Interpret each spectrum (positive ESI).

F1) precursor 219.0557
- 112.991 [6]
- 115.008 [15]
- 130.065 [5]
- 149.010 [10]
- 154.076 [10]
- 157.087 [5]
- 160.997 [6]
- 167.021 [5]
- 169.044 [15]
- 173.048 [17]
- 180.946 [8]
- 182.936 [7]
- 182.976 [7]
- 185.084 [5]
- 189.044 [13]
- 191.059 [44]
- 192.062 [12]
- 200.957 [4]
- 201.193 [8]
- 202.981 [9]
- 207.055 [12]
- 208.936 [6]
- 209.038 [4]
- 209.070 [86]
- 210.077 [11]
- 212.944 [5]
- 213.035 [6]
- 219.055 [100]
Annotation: Reads as metal adduct ion. Elutes at 73 s.

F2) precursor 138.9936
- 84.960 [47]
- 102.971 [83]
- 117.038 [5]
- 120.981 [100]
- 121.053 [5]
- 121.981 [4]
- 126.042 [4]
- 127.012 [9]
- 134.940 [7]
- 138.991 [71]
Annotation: Probably not a sample metabolite as such: calcium adduct ion, CaCH7O5+. Elutes at 74 s.

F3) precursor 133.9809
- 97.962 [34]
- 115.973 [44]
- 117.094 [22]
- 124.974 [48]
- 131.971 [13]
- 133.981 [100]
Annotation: Reads as inorganic or metal-containing ion. This scan alone may not settle the call. Elutes at 77 s.

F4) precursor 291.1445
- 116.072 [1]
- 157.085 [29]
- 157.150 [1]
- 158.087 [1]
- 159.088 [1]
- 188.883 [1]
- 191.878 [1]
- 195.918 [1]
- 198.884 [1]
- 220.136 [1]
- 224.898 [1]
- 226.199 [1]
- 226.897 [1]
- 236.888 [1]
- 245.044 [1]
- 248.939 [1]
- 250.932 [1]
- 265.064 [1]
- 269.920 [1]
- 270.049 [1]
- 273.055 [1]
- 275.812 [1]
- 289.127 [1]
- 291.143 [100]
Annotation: Tentative composition C11H24NaO7+. Another ion of the same compound would help confirm this. Elutes at 80 s.

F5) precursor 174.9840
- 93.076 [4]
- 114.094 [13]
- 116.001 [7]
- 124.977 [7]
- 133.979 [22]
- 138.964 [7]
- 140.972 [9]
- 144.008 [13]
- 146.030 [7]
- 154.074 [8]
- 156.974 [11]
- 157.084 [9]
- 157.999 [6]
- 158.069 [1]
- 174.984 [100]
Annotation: Reads as inorganic or metal-containing ion. This scan alone may not settle the call. Elutes at 81 s.

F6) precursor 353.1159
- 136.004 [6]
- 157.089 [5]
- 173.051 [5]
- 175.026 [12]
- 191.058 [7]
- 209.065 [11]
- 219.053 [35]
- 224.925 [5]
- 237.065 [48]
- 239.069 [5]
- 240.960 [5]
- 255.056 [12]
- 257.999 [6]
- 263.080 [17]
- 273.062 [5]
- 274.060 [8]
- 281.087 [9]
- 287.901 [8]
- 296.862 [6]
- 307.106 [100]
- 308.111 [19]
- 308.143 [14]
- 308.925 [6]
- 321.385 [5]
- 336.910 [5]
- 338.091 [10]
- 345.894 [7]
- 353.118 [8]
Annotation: Tentative composition C19H17N2O5+. This scan alone may not settle the call. Elutes at 82 s.
Peaks:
- 237.065 C14H9N2O2+
- 263.080 C16H11N2O2+ (C3H6O3 lost)
- 307.106 C18H15N2O3+ (CH2O2 lost)

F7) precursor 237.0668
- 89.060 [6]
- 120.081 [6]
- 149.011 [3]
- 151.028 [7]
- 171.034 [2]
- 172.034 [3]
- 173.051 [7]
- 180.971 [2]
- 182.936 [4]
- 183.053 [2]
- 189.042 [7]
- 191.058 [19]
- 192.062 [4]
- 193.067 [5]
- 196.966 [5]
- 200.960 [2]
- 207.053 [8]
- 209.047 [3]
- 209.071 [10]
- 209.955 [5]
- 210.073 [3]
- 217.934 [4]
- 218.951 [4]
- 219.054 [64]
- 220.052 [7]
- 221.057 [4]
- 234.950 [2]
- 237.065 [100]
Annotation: Tentative composition C14H9N2O2+. This scan alone may not settle the call. Elutes at 84 s.
Peaks:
- 191.058 C13H7N2+ (CH2O2 lost)
- 209.071 C13H9N2O+ (CO lost)
- 237.065 C14H9N2O2+ (precursor)

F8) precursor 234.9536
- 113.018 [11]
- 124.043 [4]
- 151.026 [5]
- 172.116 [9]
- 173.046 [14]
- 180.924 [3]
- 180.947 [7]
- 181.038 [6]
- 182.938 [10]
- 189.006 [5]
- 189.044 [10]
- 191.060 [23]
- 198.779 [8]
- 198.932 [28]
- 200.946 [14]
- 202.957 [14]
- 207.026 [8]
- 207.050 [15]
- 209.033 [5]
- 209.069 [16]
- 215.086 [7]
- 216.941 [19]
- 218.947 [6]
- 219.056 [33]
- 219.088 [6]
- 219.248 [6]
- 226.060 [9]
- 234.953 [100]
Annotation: Reads as inorganic or metal-containing ion. This scan alone may not settle the call. Elutes at 88 s.

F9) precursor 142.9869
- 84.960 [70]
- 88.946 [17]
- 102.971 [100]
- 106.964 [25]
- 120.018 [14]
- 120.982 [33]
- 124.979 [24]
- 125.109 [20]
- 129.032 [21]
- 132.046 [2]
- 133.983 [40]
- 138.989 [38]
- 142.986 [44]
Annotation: Reads as inorganic or metal-containing ion. Elutes at 88 s.

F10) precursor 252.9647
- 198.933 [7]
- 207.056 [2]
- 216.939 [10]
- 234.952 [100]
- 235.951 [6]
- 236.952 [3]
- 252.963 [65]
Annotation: Reads as inorganic or metal-containing ion. Elutes at 94 s.

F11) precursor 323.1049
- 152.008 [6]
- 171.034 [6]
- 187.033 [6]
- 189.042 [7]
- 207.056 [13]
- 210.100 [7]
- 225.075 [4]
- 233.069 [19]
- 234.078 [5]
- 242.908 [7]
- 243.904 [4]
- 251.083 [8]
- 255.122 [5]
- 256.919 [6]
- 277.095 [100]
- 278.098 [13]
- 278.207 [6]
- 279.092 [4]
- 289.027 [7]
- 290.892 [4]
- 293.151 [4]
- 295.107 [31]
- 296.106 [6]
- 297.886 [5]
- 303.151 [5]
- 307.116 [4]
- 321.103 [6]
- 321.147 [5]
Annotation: C18H15N2O4+; most likely C18H14N2O4 as [M+H]+. No structure assigned. This scan alone may not settle the call. Elutes at 95 s.
Possible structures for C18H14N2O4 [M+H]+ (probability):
- CC(C(=O)O)N1C(=O)c2ccccc2N2C(=O)c3ccccc3C21 (in silico), p=12%
- none of these, p=88%
Peaks:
- 207.056 C13H7N2O+
- 233.069 C15H9N2O+ (C3H6O3 lost)
- 234.078 C12H12NO4+ (C6H3N lost)
- 251.083 C15H11N2O2+ (C3H4O2 lost)
- 277.095 C17H13N2O2+ (CH2O2 lost)
- 295.107 C17H15N2O3+ (CO lost)

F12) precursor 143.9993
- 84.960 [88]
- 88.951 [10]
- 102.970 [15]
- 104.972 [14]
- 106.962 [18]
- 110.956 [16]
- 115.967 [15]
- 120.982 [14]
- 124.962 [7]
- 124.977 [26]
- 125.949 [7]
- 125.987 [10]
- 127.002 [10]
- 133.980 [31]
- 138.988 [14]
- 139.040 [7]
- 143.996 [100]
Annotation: Reads as inorganic or metal-containing ion. Elutes at 97 s.

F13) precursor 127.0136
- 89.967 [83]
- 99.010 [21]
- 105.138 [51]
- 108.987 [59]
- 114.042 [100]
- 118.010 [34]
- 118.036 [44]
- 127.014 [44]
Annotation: Reads as inorganic or metal-containing ion. This scan alone may not settle the call. Elutes at 98 s.

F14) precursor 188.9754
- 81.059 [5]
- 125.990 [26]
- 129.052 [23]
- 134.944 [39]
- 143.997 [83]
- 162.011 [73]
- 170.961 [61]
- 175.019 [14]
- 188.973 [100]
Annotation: Reads as inorganic or metal-containing ion. This scan alone may not settle the call. Elutes at 98 s.

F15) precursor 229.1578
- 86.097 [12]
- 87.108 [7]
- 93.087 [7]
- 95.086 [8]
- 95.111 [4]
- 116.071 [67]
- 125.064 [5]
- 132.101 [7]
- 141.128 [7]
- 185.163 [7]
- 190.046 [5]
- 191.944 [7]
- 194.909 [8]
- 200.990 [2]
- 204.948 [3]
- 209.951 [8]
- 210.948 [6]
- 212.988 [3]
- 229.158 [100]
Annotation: C11H21N2O3+; most likely C11H20N2O3 as [M+H]+. No structure assigned. Likely class: Carboxylic acids and derivatives. This scan alone may not settle the call. Elutes at 100 s.
Peaks:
- 86.097 C5H12N+
- 95.086 C7H11+
- 116.071 C5H10NO2+
- 132.101 C6H14NO2+ (C5H7NO lost)
- 141.128 C9H17O+ (C2H4N2O2 lost)
- 229.158 C11H21N2O3+ (precursor)

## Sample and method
Species: Homo sapiens
MS platform: maXis
Preparation in this study: Skin swabbed with moist swab (50% ethanol), extracted in ethanol-water 1:1, internal standards sulfadimethoxine and sulfachloropyridazine; reverse phase C18, ESI positive, maXis QTOF.
Material: facial skin swab
Clinical group: healthy
Extract: ethanol-water 1:1
Method: C18 reverse phase, ESI positive, maXis
Data set: Shiseido skin samples
